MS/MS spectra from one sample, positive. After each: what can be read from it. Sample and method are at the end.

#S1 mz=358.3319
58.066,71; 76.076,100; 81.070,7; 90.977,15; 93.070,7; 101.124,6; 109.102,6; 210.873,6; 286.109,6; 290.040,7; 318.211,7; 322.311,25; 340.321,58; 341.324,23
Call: [M+H]+ of C21H43NO3; a weak lead is 12-hydroxy-N-(2-hydroxypropyl)octadecanamide, CCCCCCC(O)CCCCCCCCCCC(=O)NCC(C)O or something close to it. Likely class: Fatty Acyls. (p = 0.53). It comes off at 5.4 min.
Peaks:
- 58.066 C3H8N+
- 76.076 C3H10NO+
- 81.070 C6H9+
- 93.070 C7H9+
- 109.102 C8H13+
- 322.311 C21H40NO+ (loss of 2 H2O)
- 340.321 C21H42NO2+ (loss of H2O)
Chance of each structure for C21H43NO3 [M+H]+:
- 0.53 12-hydroxy-N-(2-hydroxypropyl)octadecanamide, CCCCCCC(O)CCCCCCCCCCC(=O)NCC(C)O
- 0.06 12-hydroxy-N-(3-hydroxypropyl)octadecanamide, CCCCCCC(O)CCCCCCCCCCC(=O)NCCCO
- 0.41 none of these

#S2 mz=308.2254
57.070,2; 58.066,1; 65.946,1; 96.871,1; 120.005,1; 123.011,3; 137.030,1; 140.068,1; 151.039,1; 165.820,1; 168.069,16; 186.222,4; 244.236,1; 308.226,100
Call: C15H34NO3S+; most likely C15H33NO3S as [M+H]+. No structure assigned. Likely class: Organic sulfonic acids and derivatives. (p = 0.80). It comes off at 3.8 min.
Peaks:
- 57.070 C4H9+
- 58.066 C3H8N+
- 123.011 C3H7O3S+
- 168.069 C5H14NO3S+
- 186.222 C12H28N+
- 308.226 C15H34NO3S+ (precursor)
Chance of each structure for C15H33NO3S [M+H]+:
- 0.48 decyl-dimethyl-(3-sulfopropyl)azanium, CCCCCCCCCC[N+](C)(C)CCCS(=O)(=O)[O-]
- 0.52 none of these

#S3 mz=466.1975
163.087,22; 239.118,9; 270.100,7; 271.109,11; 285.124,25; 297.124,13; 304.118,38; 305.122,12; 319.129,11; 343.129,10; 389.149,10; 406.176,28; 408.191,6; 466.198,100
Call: C25H28N3O6+; most likely C25H27N3O6 as [M+H]+. No structure assigned. A better scan would help confirm this. (p = 0.74). It comes off at 3.8 min.
Peaks:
- 163.087 C9H11N2O+
- 239.118 C15H15N2O+
- 270.100 C15H14N2O3+•
- 271.109 C15H15N2O3+
- 285.124 C16H17N2O3+
- 297.124 C17H17N2O3+
- 304.118 C16H18NO5+
- 319.129 C16H19N2O5+
- 343.129 C18H19N2O5+
- 389.149 C23H21N2O4+ (loss of C2H7NO2)
- 406.176 C23H24N3O4+ (loss of C2H4O2)
- 466.198 C25H28N3O6+ (precursor)

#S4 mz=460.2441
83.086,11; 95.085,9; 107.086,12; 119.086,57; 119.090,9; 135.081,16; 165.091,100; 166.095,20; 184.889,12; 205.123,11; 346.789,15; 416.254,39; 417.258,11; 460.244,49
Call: Tentative formulas, best first: C24H34N3O6+ (score 0.12, explains 72%). Mass differences fit CO2 to 416.254. Small ions: 135.081 C9H11O+, 119.086 C9H11+, 107.086 C8H11+, 95.085 C7H11+, 83.086 C6H11+. It comes off at 6.6 min.

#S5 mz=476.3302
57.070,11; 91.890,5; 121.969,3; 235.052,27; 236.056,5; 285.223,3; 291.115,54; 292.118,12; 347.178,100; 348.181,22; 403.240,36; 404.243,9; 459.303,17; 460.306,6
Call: [M+NH4]+ of C28H43O3P; best candidate, uncertain: bis(2,4-ditert-butylphenyl) hydrogen phosphite, CC(C)(C)c1ccc(OP(O)Oc2ccc(C(C)(C)C)cc2C(C)(C)C)c(C(C)(C)C)c1. Likely class: Benzene and substituted derivatives. (p = 0.59). It comes off at 7.5 min.
Peaks:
- 57.070 C4H9+
- 235.052 C12H12O3P+
- 291.115 C16H20O3P+
- 347.178 C20H28O3P+
- 403.240 C24H36O3P+ (loss of C4H11N)
- 459.303 C28H44O3P+ (loss of NH3)
Chance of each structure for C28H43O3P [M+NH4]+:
- 0.59 bis(2,4-ditert-butylphenyl) hydrogen phosphite, CC(C)(C)c1ccc(OP(O)Oc2ccc(C(C)(C)C)cc2C(C)(C)C)c(C(C)(C)C)c1
- 0.41 none of these

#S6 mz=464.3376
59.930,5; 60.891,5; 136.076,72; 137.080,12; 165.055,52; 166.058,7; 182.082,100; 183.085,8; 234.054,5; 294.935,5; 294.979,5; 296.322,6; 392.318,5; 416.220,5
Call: Ion formula probably C27H46NO5+. Another ion of the same compound would help confirm this. (p = 0.86). It comes off at 5.4 min.
Peaks:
- 165.055 C9H9O3+
- 182.082 C9H12NO3+
- 392.318 C24H42NO3+ (loss of C3H4O2)

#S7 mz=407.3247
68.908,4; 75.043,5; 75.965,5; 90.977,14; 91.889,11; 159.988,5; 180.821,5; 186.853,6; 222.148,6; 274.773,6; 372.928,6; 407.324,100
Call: Ion formula C22H44N2NaO3+; adduct and structure open. Another ion of the same compound would help confirm this. It comes off at 4.1 min.

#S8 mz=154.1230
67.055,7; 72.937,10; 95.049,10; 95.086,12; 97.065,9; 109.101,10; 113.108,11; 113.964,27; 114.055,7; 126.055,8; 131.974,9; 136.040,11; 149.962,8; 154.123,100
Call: Ion formula probably C9H16NO+. It comes off at 5.2 min.

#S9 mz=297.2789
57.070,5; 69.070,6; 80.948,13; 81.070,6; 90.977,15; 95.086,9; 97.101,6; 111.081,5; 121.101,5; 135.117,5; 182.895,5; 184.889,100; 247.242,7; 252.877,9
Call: Ion formula C19H37O2+; adduct and structure open. Some main peaks are unassigned, so the spectrum may be mixed. It comes off at 6.8 min.

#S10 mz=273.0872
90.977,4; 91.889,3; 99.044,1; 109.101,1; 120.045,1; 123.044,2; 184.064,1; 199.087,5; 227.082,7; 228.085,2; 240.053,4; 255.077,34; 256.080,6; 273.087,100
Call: C14H13N2O4+; most likely C14H12N2O4 as [M+H]+. No structure assigned. (p = 0.88). It comes off at 3.8 min.
Peaks:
- 123.044 C7H7O2+
- 199.087 C12H11N2O+ (loss of C2H2O3)
- 227.082 C13H11N2O2+ (loss of CH2O2)
- 240.053 C13H8N2O3+•
- 255.077 C14H11N2O3+ (loss of H2O)
- 273.087 C14H13N2O4+ (precursor)

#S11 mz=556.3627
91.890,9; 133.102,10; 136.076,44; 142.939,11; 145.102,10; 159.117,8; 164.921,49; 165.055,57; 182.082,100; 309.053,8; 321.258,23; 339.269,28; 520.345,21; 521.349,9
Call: Likely Tyr-DCA, CC(CCC(=O)NC(Cc1ccc(O)cc1)C(=O)O)C1CCC2C3CCC4CC(O)CCC4(C)C3CC(O)C12C or a close isomer (C33H49NO6, [M+H]+). Likely class: Steroids and steroid derivatives. (p = 0.90). It comes off at 4.6 min.
Peaks:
- 133.102 C10H13+
- 136.076 C8H10NO+
- 145.102 C11H13+
- 159.117 C12H15+
- 165.055 C9H9O3+
- 182.082 C9H12NO3+
- 321.258 C24H33+
- 339.269 C24H35O+
Chance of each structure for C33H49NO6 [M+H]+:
- 0.20 Tyr-DCA, CC(CCC(=O)NC(Cc1ccc(O)cc1)C(=O)O)C1CCC2C3CCC4CC(O)CCC4(C)C3CC(O)C12C
- 0.80 none of these

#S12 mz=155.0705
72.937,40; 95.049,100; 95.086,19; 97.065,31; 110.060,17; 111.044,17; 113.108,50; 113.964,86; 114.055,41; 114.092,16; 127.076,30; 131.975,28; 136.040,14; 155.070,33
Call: Mass differences fit CO to 127.076, C2H4O2 to 95.049. Small ions: 127.076 C7H11O2+, 114.055 C5H8NO2+, 111.044 C6H7O2+, 110.060 C6H8NO+, 97.065 C6H9O+, 95.086 C7H11+, 95.049 C6H7O+. It comes off at 4.3 min.

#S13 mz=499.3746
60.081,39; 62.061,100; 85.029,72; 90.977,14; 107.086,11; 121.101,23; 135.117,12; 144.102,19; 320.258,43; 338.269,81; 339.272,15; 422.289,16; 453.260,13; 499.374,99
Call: C27H51N2O6+; most likely C27H50N2O6 as [M+H]+. No structure assigned. Likely class: Fatty Acyls. (p = 0.89). It comes off at 3.9 min.
Peaks:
- 60.081 C3H10N+
- 62.061 C2H8NO+
- 85.029 C4H5O2+
- 107.086 C8H11+
- 121.101 C9H13+
- 135.117 C10H15+
- 144.102 C7H14NO2+
- 320.258 C20H34NO2+
- 338.269 C20H36NO3+
- 499.374 C27H51N2O6+ (precursor)

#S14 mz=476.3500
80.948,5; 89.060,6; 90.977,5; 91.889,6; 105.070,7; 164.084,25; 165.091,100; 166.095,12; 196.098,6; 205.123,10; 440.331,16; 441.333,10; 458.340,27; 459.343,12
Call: Tentative formulas, best first: C25H51NO5P+ (score 0.49, explains 61%); C27H46N3O4+ (score 0.08, explains 57%). Mass differences fit H2O to 458.340. Small ions: 165.091 C10H13O2+, 105.070 C8H9+, 89.060 C4H9O2+. It comes off at 5.8 min.

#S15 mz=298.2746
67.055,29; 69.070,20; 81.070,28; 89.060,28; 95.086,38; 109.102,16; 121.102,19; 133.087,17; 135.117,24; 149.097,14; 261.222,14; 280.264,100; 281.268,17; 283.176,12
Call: C18H36NO2+; most likely C18H35NO2 as [M+H]+. No structure assigned. (p = 0.74). It comes off at 4.6 min.
Peaks:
- 67.055 C5H7+
- 69.070 C5H9+
- 81.070 C6H9+
- 95.086 C7H11+
- 109.102 C8H13+
- 121.102 C9H13+
- 135.117 C10H15+
- 149.097 C10H13O+
- 280.264 C18H34NO+ (loss of H2O)

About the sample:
Species: Homo sapiens
Instrument: Q Exactive
Preparation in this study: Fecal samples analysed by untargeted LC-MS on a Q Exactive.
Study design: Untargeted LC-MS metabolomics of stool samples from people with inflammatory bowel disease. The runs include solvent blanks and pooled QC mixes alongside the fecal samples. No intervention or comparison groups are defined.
Clinical group: inflammatory bowel disease
Material: feces
Title: IBD Stool Samples Metabolomics
Keywords: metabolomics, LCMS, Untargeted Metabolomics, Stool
